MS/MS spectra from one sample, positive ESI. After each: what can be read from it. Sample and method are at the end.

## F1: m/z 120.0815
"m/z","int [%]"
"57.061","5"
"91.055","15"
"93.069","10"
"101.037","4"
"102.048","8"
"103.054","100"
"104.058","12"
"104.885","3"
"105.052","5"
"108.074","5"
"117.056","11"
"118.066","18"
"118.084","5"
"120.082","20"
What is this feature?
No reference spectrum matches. No formula scored well. Precursor loses NH3 to 103.054. Fragments with one fitting formula: 103.054 C8H7+, 91.055 C7H7+. Commonly read as 91.055 (benzyl or tropylium), though other structures fit. Eluted at 34 s.

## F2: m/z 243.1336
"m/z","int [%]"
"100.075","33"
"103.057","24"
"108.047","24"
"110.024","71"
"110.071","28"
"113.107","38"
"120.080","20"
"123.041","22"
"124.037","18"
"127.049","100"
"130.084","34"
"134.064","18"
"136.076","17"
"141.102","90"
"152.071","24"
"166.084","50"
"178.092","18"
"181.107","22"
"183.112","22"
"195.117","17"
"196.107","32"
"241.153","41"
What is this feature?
Ion formula probably C11H19N2O4+. This scan alone may not settle the call. Eluted at 36 s.
Peaks:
  100.075: C5H10NO+
  110.024: C5H4NO2+
  113.107: C6H13N2+
  120.080: C8H10N+
  127.049: C5H7N2O2+
  130.084: C6H12NO2+
  136.076: C8H10NO+
  141.102: C7H13N2O+
  166.084: C9H12NO2+
  183.112: C9H15N2O2+

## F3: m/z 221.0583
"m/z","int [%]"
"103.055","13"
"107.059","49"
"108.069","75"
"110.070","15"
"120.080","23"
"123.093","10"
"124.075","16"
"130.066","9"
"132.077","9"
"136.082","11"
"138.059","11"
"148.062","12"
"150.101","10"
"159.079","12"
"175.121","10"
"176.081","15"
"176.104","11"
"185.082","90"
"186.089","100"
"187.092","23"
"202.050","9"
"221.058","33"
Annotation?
Likely formula C10H9ClN4 ([M+H]+, ion C10H10ClN4+). Eluted at 39 s.
Peaks:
  103.055: C8H7+
  107.059: C6H7N2+
  110.070: C5H8N3+
  120.080: C8H10N+
  185.082: C10H9N4+
  221.058: C10H10ClN4+ precursor

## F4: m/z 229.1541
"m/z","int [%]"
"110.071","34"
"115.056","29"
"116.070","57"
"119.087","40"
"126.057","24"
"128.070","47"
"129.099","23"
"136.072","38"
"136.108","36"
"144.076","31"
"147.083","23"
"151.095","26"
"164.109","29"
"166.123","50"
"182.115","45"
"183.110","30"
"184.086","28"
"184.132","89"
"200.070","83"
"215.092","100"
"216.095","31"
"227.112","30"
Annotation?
Ion formula probably C11H21N2O3+. This spectrum alone may not be enough to confirm it. Some main peaks are unassigned, so the spectrum may be mixed. Eluted at 41 s.

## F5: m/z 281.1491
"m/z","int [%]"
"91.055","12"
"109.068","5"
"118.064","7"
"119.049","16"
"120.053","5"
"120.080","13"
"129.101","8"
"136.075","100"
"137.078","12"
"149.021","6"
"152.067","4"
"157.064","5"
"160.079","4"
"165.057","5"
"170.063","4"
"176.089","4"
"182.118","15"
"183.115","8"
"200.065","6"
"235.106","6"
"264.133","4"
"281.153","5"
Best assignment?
[M+H]+ of C14H20N2O4; a weak lead is Tyrosyl-Valine, CC(C)C(NC(=O)C(N)Cc1ccc(O)cc1)C(=O)O or something close to it. Eluted at 43 s.
Peaks:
  91.055: C7H7+
  118.064: C8H8N+
  119.049: C8H7O+
  120.080: C8H10N+
  129.101: C6H13N2O+
  136.075: C8H10NO+
  149.021: C8H5O3+
  157.064: C11H9O+
  176.089: C7H14NO4+
  235.106: C12H15N2O3+
Ranked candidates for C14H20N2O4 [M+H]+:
  Tyrosyl-Valine, CC(C)C(NC(=O)C(N)Cc1ccc(O)cc1)C(=O)O: 0.09
  Val-Tyr, CC(C)C(N)C(=O)NC(Cc1ccc(O)cc1)C(=O)O: 0.05
  2-(5-aminopentanoylamino)-3-(4-hydroxyphenyl)propanoic acid, NCCCCC(=O)NC(Cc1ccc(O)cc1)C(=O)O: 0.04
  other: 0.82

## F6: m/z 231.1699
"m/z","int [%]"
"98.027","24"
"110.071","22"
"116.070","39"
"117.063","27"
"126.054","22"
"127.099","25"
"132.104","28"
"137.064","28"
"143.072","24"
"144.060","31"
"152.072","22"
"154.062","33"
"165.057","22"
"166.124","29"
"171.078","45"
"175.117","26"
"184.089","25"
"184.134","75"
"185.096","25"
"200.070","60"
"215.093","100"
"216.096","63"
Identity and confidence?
Ion formula probably C11H23N2O3+. This scan alone may not settle the call. Some main peaks are unassigned, so the spectrum may be mixed. Eluted at 44 s.

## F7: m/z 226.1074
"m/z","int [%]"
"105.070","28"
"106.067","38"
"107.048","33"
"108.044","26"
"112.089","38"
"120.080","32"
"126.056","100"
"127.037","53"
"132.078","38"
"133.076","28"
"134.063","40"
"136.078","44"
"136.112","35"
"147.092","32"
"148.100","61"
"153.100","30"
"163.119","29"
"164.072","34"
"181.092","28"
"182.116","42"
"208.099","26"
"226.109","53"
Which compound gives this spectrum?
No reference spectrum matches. No formula scored well. Fragments with one fitting formula: 136.112 C9H14N+, 120.080 C8H10N+, 105.070 C8H9+. Commonly read as 120.080 (phenylalanine immonium), though other structures fit. Eluted at 44 s.

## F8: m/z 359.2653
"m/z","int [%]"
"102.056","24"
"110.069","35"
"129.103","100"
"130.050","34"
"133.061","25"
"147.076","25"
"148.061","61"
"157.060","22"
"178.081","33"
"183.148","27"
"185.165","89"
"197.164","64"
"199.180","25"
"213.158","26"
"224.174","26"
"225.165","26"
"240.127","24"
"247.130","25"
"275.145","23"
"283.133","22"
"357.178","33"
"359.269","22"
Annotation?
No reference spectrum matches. No formula scored well. Fragments with one fitting formula: 129.103 C6H13N2O+. Eluted at 46 s.

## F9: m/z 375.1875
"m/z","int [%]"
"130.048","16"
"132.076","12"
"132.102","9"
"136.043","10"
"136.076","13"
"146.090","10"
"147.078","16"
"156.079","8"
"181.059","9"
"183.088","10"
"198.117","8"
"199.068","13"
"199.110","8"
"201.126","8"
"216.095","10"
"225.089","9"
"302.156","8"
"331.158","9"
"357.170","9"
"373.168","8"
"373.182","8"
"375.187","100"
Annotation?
Ion formula probably C15H27N4O7+. This spectrum alone may not be enough to confirm it. Eluted at 49 s.
Peaks:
  130.048: C5H8NO3+
  132.076: C4H10N3O2+
  132.102: C6H14NO2+
  136.076: C8H10NO+
  146.090: C5H12N3O2+
  156.079: C11H10N+
  181.059: C8H9N2O3+
  216.095: C8H14N3O4+
  331.158: C13H23N4O6+
  375.187: C15H27N4O7+ precursor

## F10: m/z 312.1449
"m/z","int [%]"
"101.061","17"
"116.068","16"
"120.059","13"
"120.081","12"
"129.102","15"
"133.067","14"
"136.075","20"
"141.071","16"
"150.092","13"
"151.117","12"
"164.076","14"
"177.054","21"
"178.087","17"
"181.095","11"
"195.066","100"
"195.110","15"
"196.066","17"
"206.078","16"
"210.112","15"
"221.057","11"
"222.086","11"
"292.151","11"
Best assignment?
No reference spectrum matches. No formula scored well. Precursor loses C6H10O5 to 150.092. Fragments with one fitting formula: 120.081 C8H10N+. Eluted at 50 s.

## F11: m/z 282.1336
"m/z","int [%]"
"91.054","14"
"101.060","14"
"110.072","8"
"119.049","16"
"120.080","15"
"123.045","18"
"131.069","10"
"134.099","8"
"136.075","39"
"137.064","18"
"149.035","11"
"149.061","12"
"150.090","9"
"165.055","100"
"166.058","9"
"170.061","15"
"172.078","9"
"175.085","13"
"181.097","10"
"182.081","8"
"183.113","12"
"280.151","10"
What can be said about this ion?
Likely formula C14H19NO5 ([M+H]+, ion C14H20NO5+). Class: Carboxylic acids and derivatives. Eluted at 53 s.
Peaks:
  91.054: C7H7+
  101.060: C5H9O2+
  119.049: C8H7O+
  120.080: C8H10N+
  131.069: C6H11O3+
  136.075: C8H10NO+
  150.090: C9H12NO+
  165.055: C9H9O3+
  182.081: C9H12NO3+
Ranked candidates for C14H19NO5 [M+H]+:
  CC(C)(C)OC(=O)NC(Cc1ccc(O)cc1)C(=O)O: 0.22
  O=C(CCCCO)NC(Cc1ccc(O)cc1)C(=O)O (in silico): 0.06
  COCCCC(=O)NC(Cc1ccc(O)cc1)C(=O)O: 0.05
  other: 0.67

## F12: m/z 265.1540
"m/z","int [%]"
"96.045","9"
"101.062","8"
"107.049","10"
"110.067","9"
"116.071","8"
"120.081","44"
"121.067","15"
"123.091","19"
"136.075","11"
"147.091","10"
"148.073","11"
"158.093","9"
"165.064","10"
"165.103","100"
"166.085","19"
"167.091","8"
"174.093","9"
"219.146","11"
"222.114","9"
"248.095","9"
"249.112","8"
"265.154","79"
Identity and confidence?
Likely formula C14H20N2O3 ([M+H]+, ion C14H21N2O3+). Eluted at 54 s.
Peaks:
  107.049: C7H7O+
  120.081: C8H10N+
  123.091: C7H11N2+
  136.075: C8H10NO+
  147.091: C9H11N2+
  165.064: C8H9N2O2+
  165.103: C9H13N2O+
  166.085: C9H12NO2+
  219.146: C13H19N2O+
  265.154: C14H21N2O3+ precursor

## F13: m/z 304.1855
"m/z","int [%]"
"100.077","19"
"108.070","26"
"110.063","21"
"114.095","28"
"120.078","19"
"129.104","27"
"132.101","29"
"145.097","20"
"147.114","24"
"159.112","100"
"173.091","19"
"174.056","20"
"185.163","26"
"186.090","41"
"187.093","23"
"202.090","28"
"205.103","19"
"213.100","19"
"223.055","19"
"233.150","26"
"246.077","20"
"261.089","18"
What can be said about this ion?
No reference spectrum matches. Formula candidates: C13H26N3O5+ (score 0.09, explains 53%). Eluted at 57 s.

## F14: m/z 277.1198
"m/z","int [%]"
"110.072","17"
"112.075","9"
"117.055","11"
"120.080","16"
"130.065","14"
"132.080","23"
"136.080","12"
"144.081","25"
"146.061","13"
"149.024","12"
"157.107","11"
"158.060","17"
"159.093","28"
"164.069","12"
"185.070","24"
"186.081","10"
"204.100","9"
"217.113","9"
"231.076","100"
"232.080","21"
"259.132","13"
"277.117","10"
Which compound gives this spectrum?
[M+H]+ of C14H16N2O4; probably Oxagrelate, CCOC(=O)c1c(C)cc2c(CO)n[nH]c(=O)c2c1C or a near isomer. This scan alone may not settle the call. Eluted at 63 s.
Peaks:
  112.075: C6H10NO+
  117.055: C5H9O3+
  120.080: C8H10N+
  130.065: C9H8N+
  132.080: C9H10N+
  144.081: C10H10N+
  158.060: C10H8NO+
  164.069: C9H10NO2+
  185.070: C11H9N2O+
  204.100: C12H14NO2+
  231.076: C12H11N2O3+
  277.117: C14H17N2O4+ precursor
Ranked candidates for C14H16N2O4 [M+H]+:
  Oxagrelate, CCOC(=O)c1c(C)cc2c(CO)n[nH]c(=O)c2c1C: 0.40
  other: 0.60

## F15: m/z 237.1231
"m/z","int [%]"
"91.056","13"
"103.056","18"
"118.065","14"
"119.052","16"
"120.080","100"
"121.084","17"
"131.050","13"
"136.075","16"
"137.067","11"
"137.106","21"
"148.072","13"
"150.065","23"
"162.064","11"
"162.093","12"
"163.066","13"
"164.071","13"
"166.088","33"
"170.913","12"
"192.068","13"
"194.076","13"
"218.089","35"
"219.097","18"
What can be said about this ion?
Likely formula C12H16N2O3 ([M+H]+, ion C12H17N2O3+). Eluted at 63 s.

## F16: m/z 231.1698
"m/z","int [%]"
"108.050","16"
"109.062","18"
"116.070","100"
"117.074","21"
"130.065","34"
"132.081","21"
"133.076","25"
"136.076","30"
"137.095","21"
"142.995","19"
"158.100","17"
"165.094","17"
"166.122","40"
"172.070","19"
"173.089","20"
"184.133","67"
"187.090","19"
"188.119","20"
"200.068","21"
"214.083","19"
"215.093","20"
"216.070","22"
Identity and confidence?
Ion formula probably C11H23N2O3+. This spectrum alone may not be enough to confirm it. Some main peaks are unassigned, so the spectrum may be mixed. Eluted at 66 s.

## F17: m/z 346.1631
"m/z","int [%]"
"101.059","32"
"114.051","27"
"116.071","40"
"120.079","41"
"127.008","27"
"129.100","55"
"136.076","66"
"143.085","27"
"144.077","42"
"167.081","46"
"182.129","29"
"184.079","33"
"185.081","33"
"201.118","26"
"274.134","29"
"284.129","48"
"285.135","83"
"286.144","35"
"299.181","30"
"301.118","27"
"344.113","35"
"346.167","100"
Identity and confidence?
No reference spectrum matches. No formula scored well. Precursor loses C8H13NO5 to 143.085. Fragments with one fitting formula: 143.085 C11H11+, 116.071 C5H10NO2+. Eluted at 73 s.

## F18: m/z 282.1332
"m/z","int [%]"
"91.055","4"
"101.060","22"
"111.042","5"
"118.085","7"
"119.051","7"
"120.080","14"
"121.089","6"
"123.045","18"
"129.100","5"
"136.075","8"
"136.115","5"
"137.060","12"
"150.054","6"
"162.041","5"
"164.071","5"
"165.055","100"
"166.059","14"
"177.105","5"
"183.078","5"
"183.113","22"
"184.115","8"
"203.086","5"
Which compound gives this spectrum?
Likely formula C14H19NO5 ([M+H]+, ion C14H20NO5+). Eluted at 76 s.
Peaks:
  91.055: C7H7+
  101.060: C5H9O2+
  111.042: C6H7O2+
  118.085: C5H12NO2+
  120.080: C8H10N+
  123.045: C7H7O2+
  136.075: C8H10NO+
  150.054: C8H8NO2+
  164.071: C9H10NO2+
  165.055: C9H9O3+
  183.078: C13H11O+

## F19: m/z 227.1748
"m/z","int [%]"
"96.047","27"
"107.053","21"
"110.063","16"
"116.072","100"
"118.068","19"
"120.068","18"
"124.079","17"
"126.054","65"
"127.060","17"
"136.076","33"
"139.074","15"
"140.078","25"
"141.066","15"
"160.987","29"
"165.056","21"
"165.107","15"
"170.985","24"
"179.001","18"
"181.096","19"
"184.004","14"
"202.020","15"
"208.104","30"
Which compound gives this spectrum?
Ion formula probably C12H23N2O2+. Some main peaks are unassigned, so the spectrum may be mixed. Eluted at 77 s.

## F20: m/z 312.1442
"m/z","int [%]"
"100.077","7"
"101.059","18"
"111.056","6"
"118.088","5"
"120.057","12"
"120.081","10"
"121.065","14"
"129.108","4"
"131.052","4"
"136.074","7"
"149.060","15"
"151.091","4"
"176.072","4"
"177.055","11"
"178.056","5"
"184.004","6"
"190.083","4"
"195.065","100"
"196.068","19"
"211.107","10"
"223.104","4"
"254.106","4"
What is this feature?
Ion formula probably C15H22NO6+. Eluted at 77 s.
Peaks:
  101.059: C5H9O2+
  120.081: C8H10N+
  121.065: C8H9O+
  136.074: C8H10NO+
  177.055: C10H9O3+
  195.065: C10H11O4+

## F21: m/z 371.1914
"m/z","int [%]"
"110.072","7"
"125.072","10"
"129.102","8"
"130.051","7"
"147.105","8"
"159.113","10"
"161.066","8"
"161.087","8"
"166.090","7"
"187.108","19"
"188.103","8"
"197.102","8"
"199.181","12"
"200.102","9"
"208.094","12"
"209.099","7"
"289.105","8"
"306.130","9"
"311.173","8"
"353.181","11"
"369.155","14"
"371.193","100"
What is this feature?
Ion formula probably C16H27N4O6+. Another ion of the same compound would help confirm this. Eluted at 78 s.
Peaks:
  110.072: C5H8N3+
  129.102: C6H13N2O+
  161.066: C4H9N4O3+
  188.103: C7H14N3O3+
  200.102: C8H14N3O3+
  353.181: C16H25N4O5+
  371.193: C16H27N4O6+ precursor

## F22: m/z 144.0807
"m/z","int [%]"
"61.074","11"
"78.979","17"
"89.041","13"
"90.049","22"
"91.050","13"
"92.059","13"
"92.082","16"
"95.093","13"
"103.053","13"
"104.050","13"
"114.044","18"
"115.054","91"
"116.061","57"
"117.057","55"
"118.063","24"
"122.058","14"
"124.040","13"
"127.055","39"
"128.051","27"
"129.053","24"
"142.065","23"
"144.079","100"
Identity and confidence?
The ion is C10H10N+. This scan alone may not settle the call. Eluted at 87 s.

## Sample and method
Organism or sample type: Homo sapiens
Instrument: maXis
Study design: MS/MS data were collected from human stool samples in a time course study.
Material: stool
Method: maXis instrument, MS/MS
Study: Human Stool Study from Human Stool
Accession: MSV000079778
